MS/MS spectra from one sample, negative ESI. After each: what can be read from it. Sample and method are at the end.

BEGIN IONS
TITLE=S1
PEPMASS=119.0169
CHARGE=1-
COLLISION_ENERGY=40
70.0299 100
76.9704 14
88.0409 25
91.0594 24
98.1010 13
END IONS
Ion formula probably C4H7O2S-. Much of the strong signal is not assigned to this ion. The spectrum may be mixed. Retention time: 12.8 min.

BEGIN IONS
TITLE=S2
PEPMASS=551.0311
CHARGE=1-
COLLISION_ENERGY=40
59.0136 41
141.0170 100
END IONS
Reads as salt cluster ion (C14H21O14Na6-). Retention time: 12.8 min.

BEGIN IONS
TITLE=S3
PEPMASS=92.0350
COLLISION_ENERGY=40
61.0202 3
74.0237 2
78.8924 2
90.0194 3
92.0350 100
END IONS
Ion formula probably C2H6NO3-. Retention time: 12.8 min.

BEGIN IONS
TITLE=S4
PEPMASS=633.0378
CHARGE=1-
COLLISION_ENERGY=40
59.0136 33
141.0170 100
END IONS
Reads as salt cluster ion (C16H24O16Na7-). Retention time: 12.9 min.

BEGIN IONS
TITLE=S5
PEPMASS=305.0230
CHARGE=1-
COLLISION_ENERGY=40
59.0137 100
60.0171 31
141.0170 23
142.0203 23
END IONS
Reads as salt cluster ion (C8H12O8Na3-). Retention time: 12.9 min.

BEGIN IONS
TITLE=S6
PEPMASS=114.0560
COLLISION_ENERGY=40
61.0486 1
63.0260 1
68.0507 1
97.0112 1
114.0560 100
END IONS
Ion formula C5H8NO2-; adduct and structure open. Retention time: 13.0 min.

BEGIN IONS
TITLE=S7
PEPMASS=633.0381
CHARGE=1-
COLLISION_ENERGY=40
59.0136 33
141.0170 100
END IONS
Reads as salt cluster ion (C16H24O16Na7-). Retention time: 13.1 min.

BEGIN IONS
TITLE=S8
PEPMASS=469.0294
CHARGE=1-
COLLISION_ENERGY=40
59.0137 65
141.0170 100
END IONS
Reads as salt cluster ion (C12H18O12Na5-). Retention time: 13.1 min.

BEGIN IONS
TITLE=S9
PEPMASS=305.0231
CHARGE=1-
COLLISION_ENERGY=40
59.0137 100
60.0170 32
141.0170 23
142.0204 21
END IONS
Reads as salt cluster ion (C8H12O8Na3-). Retention time: 13.1 min.

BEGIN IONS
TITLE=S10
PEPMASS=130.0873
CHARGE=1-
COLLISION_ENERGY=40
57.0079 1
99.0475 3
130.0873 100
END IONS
Ion formula C6H12NO2-; adduct and structure open. A better scan would help confirm this. Retention time: 13.2 min.

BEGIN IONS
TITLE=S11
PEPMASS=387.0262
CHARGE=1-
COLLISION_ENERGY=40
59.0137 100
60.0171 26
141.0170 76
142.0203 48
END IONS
Reads as salt cluster ion (C10H15O10Na4-). Retention time: 13.2 min.

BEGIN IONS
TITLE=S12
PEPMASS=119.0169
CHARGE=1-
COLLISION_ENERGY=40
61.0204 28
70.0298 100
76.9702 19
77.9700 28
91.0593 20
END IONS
No confident match or formula. The spectrum may be mixed. Retention time: 13.2 min.

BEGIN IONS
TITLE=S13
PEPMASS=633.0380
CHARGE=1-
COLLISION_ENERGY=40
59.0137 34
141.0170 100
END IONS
Reads as salt cluster ion (C16H24O16Na7-). Retention time: 13.3 min.

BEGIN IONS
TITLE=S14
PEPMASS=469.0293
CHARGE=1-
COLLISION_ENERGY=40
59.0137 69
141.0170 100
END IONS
Reads as salt cluster ion (C12H18O12Na5-). Retention time: 13.3 min.

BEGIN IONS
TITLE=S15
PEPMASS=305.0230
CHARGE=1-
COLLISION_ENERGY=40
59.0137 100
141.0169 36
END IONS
Reads as salt cluster ion (C8H12O8Na3-). Retention time: 13.3 min.

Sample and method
Species: Mus musculus
Mass spectrometer: Thermo Q Exactive Orbitrap
Study design: Mouse embryonic stem cell derived eye organoids were analysed by LC-MS/MS without isotopic labeling to document the natural abundance of isotopic carbons in metabolites. Three biologically independent samples were collected with no treatment.
Treatment: none (no isotopic labeling)
Extract: 80% methanol
Genotype: wild type
Material: embryonic stem cell derived eye organoids
Strain: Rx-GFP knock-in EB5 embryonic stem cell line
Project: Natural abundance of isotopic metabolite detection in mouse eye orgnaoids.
